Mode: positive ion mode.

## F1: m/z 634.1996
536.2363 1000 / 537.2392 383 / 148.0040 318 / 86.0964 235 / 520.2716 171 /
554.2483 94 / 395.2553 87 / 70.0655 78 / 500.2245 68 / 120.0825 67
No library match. No confident formula. By mass alone: 86.0964 C5H12N+, 70.0655 C4H8N+. Often a marker: 86.0964 (leucine or isoleucine immonium); isomers are possible. Eluted at 3.4 min.

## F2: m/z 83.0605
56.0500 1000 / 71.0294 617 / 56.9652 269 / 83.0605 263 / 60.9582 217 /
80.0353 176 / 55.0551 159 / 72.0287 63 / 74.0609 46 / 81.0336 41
Composition C4H7N2+; not identified further. A better scan would help confirm this. Eluted at 3.3 min.

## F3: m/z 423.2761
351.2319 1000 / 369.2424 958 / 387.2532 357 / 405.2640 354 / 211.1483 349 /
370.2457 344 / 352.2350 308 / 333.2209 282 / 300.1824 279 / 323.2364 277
Likely formula C24H38O6 ([M+H]+, ion C24H39O6+). A better scan would help confirm this. Eluted at 3.5 min.
Annotated peaks: 211.1483: C16H19+; 323.2364: C23H31O+; 333.2209: C24H29O+ (H10O5 lost); 351.2319: C24H31O2+ (H8O4 lost); 369.2424: C24H33O3+ (3 H2O lost); 387.2532: C24H35O4+ (2 H2O lost); 405.2640: C24H37O5+ (H2O lost)
Chance of each structure for C24H38O6 [M+H]+: CC(CCC(=O)O)C1CCC2C3C(O)CC4CC(O)CCC4(C)C3C(=O)C(O)C12C, p=0.10; CC(CCC(=O)O)C1CCC2C3C(=O)C(O)C4CC(O)CCC4(C)C3CC(O)C12C, p=0.07; not listed, p=0.83

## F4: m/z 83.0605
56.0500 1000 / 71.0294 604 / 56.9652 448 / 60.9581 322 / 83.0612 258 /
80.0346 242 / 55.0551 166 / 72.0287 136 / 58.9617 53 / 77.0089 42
Composition C4H7N2+; not identified further. A better scan would help confirm this. Much of the strong signal is not assigned to this ion. Eluted at 3.5 min.

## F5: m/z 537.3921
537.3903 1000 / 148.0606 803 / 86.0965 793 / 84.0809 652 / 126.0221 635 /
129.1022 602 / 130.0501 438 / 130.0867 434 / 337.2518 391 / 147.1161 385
Ion formula probably C30H53N2O6+. Eluted at 3.5 min.
Annotated peaks: 84.0809: C5H10N+; 86.0965: C5H12N+; 129.1022: C6H13N2O+; 130.0501: C5H8NO3+; 130.0867: C6H12NO2+; 147.1161: C11H15+; 148.0606: C5H10NO4+; 537.3903: C30H53N2O6+ precursor
Chance of each structure for C30H52N2O6 [M+H]+: Lys-CA, CC(CCC(=O)NC(CCCCN)C(=O)O)C1CCC2C3C(O)CC4CC(O)CCC4(C)C3CC(O)C12C, p=0.07; Lys-bMCA, CC(CCC(=O)NC(CCCCN)C(=O)O)C1CCC2C3C(O)C(O)C4CC(O)CCC4(C)C3CCC12C (in silico), p=0.07; not listed, p=0.86

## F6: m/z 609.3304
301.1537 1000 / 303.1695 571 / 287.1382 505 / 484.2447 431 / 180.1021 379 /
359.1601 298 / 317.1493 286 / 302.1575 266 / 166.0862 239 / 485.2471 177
Likely formula C33H44N4O7 ([M+H]+, ion C33H45N4O7+). Eluted at 3.5 min.
Annotated peaks: 166.0862: C9H12NO2+; 180.1021: C10H14NO2+; 287.1382: C16H19N2O3+; 301.1537: C17H21N2O3+; 303.1695: C17H23N2O3+; 317.1493: C17H21N2O4+; 359.1601: C19H23N2O5+; 484.2447: C26H34N3O6+
Chance of each structure for C33H44N4O7 [M+H]+: CCC1=C(C)C(Cc2[nH]c(Cc3[nH]c(CC4NC(=O)C(C)=C4CCO)c(C)c3CCC(=O)O)c(CCC(=O)O)c2C)NC1=O, p=0.10; not listed, p=0.90

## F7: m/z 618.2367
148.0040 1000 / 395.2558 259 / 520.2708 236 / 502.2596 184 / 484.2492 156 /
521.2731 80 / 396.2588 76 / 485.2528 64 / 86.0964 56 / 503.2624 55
Tentatively 3-Sulfocholyltaurine, CC(CCC(=O)NCCS(=O)(=O)O)C1CCC2C3C(O)CC4CC(OS(=O)(=O)O)CCC4(C)C3CC(O)C12C or a related isomer (C26H45NO10S2, [M+Na]+). Class: Steroids and steroid derivatives. Eluted at 3.4 min.
Annotated peaks: 86.0964: C5H12N+; 148.0040: C2H7NNaO3S+; 520.2708: C26H43NNaO6S+ (H2O4S lost)
Chance of each structure for C26H45NO10S2 [M+Na]+: 3-Sulfocholyltaurine, CC(CCC(=O)NCCS(=O)(=O)O)C1CCC2C3C(O)CC4CC(OS(=O)(=O)O)CCC4(C)C3CC(O)C12C, p=0.14; CC(CCC(=O)NCCS(=O)(=O)O)C1CCC2C3C(OS(=O)(=O)O)CC4CC(O)CCC4(C)C3CC(O)C12C, p=0.09; CC(CCC(=O)NCCS(=O)(=O)O)C1CCC2C3C(OS(=O)(=O)O)C(O)C4CC(O)CCC4(C)C3CCC12C, p=0.07; not listed, p=0.70

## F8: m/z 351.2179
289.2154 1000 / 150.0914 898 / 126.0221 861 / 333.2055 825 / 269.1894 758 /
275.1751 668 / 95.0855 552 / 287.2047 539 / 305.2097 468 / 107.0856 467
Likely formula C20H30O5 ([M+H]+, ion C20H31O5+). Eluted at 3.5 min.
Annotated peaks: 95.0855: C7H11+; 107.0856: C8H11+; 269.1894: C19H25O+ (CH6O4 lost); 289.2154: C19H29O2+ (CH2O3 lost); 305.2097: C19H29O3+ (CH2O2 lost); 333.2055: C20H29O4+ (H2O lost)

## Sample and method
Sample origin: Mus musculus
Mass spectrometer: Q-Exactive
Preparation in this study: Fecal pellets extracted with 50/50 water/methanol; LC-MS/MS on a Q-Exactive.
Latitude and longitude as deposited: 32.84 N, 117.26 W
Time: collection 2
Dose: 6 weeks
Genotype: LDLR knockout
Extract: 50/50 water/methanol
Treatment: room air control
Cage: 8
Material: feces
Medium: high-fat diet
Setting: On counter
Data set: Mouse Fecal Metabolites
MassIVE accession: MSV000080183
